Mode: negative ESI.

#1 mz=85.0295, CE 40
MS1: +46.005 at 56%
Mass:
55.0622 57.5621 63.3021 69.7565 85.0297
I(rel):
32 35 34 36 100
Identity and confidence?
Ion formula C4H5O2-; adduct and structure open. Possibly formed in the source. Much of the strong signal is not assigned to this ion. It comes off at 602 s.

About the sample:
MS platform: Thermo Q Exactive HF-X Orbitrap
Study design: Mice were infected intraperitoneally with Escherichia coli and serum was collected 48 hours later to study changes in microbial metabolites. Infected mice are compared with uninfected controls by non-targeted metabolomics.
Run type: pooled QC
Method: negative ion data-dependent MS/MS
Run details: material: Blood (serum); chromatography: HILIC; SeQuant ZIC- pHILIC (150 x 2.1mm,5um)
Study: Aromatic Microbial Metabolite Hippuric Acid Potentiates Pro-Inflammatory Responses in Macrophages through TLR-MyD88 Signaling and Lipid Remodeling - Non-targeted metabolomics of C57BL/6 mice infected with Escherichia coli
